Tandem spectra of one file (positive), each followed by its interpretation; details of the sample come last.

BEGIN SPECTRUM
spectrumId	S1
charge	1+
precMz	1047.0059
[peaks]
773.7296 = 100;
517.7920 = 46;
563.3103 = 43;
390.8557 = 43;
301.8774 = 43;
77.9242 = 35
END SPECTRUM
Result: Best ion formula, uncertain: C67H132NO6+. Some main peaks are unassigned, so the spectrum may be mixed.

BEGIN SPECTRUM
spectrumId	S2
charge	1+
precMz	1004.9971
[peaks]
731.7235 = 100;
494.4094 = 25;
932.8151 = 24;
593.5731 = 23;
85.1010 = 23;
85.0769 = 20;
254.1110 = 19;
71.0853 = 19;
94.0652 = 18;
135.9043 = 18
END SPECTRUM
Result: Formula: undetermined. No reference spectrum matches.

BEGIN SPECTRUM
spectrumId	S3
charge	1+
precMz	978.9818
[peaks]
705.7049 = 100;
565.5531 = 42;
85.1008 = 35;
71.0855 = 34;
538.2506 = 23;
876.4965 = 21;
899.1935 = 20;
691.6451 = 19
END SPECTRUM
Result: Formula: undetermined. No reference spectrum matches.

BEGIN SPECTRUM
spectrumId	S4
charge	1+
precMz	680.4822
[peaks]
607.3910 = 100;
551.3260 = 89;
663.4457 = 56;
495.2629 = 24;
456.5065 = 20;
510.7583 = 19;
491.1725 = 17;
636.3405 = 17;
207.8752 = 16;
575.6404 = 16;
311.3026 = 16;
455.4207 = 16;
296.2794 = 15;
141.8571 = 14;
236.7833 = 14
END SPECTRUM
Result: Best ion formula, uncertain: C42H67NO4P+. This scan alone may not settle the call.

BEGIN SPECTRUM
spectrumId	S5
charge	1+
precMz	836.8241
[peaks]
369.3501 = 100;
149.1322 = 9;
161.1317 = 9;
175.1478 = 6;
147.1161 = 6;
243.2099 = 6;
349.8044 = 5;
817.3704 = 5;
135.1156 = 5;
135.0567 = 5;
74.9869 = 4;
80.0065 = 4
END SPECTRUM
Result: Formula: undetermined. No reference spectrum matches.

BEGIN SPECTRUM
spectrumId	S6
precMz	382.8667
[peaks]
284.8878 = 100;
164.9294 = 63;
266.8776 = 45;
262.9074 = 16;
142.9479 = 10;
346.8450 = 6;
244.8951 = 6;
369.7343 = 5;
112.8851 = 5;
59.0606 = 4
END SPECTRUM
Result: Likely inorganic or metal-containing ion. (p = 0.80).

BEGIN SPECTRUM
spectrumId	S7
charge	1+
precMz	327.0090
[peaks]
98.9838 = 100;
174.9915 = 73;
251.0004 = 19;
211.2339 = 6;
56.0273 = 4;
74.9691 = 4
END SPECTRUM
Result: Best ion formula, uncertain: C9H19Cl3O4P+. (p = 0.80).
Possible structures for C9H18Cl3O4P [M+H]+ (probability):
- Tris(2-chloropropyl) phosphate, CC(Cl)COP(=O)(OCC(C)Cl)OCC(C)Cl, p=0.39
- Tris(1-chloro-2-propyl)phosphate, CC(CCl)OP(=O)(OC(C)CCl)OC(C)CCl, p=0.17
- bis(1-chloropropan-2-yl) 2-chloropropyl phosphate, CC(Cl)COP(=O)(OC(C)CCl)OC(C)CCl, p=0.06
- 1-chloropropan-2-yl bis(2-chloropropyl) phosphate, CC(Cl)COP(=O)(OCC(C)Cl)OC(C)CCl, p=0.04
- Tris(3-chloropropyl) phosphate, O=P(OCCCCl)(OCCCCl)OCCCCl, p=0.04
- something else, p=0.30

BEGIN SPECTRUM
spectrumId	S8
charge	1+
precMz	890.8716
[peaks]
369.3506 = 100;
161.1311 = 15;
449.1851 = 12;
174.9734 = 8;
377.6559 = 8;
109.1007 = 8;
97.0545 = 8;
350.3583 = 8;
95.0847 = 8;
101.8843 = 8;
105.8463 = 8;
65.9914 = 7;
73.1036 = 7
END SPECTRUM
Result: Formula: undetermined. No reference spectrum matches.

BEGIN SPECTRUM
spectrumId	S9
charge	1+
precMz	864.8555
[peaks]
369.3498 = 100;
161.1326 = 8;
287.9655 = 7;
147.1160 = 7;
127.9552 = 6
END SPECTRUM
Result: Formula: undetermined. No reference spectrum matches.

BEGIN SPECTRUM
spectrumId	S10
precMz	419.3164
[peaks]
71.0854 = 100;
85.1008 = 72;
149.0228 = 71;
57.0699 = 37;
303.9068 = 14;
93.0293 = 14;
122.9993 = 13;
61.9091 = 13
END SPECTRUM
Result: Formula candidates: C26H43O4+ 0.42. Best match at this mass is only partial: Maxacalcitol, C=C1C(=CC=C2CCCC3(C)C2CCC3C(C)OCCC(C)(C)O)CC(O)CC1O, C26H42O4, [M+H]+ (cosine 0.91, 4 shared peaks).

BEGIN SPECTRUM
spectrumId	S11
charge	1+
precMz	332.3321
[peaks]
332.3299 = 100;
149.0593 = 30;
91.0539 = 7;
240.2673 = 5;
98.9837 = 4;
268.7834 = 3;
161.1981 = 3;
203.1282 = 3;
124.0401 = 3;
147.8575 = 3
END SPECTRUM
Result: Best ion formula, uncertain: C23H42N+.

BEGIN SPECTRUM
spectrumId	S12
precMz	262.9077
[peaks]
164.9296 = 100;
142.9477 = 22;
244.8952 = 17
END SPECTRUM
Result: Likely inorganic or metal-containing ion. (p = 0.80).

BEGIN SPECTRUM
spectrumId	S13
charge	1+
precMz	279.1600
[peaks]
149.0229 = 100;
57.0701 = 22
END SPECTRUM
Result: Tentatively Dibutyl phthalate, CCCCOC(=O)c1ccccc1C(=O)OCCCC or a related isomer (C16H22O4, [M+H]+). (p = 0.55).
Annotated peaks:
- 149.0229 = C8H5O3+
- 57.0701 = C4H9+
Possible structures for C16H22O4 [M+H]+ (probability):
- Dibutyl phthalate, CCCCOC(=O)c1ccccc1C(=O)OCCCC, p=0.55
- Diisobutyl phthalate, CC(C)COC(=O)c1ccccc1C(=O)OCC(C)C, p=0.11
- something else, p=0.34

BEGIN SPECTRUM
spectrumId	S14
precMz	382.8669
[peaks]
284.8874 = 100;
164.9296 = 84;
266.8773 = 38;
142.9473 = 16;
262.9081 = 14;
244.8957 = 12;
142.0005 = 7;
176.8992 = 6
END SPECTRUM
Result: Likely inorganic or metal-containing ion. (p = 0.80).

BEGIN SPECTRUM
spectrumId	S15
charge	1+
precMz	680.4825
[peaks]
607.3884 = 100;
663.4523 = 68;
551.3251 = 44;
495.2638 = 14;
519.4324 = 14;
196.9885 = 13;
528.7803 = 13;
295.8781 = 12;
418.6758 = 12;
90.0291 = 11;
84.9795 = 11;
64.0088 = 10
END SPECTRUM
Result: [M+NH4]+ of C42H63O4P; best candidate, uncertain: Tris(2,4-di-tert-butylphenyl)phosphate, CC(C)(C)c1ccc(OP(=O)(Oc2ccc(C(C)(C)C)cc2C(C)(C)C)Oc2ccc(C(C)(C)C)cc2C(C)(C)C)c(C(C)(C)C)c1. (p = 0.61).
Annotated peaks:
- 663.4523 = C42H64O4P+
- 607.3884 = C38H56O4P+
- 551.3251 = C34H48O4P+
- 495.2638 = C30H40O4P+
Possible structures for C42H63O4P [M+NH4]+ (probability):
- Tris(2,4-di-tert-butylphenyl)phosphate, CC(C)(C)c1ccc(OP(=O)(Oc2ccc(C(C)(C)C)cc2C(C)(C)C)Oc2ccc(C(C)(C)C)cc2C(C)(C)C)c(C(C)(C)C)c1, p=0.61
- something else, p=0.39

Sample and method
Organism or sample type: Homo sapiens
Instrument: Thermo Q Exactive Orbitrap
Extract: butanol-methanol 1:1
Genotype: empty vector control
Strain: CWR22res
Material: prostate cancer cells
Sample: condition: CWR22res_EV; chromatography: Reversed phase; Acquity CSH C18 (100 x 2.1mm, 1.7um)
Dataset: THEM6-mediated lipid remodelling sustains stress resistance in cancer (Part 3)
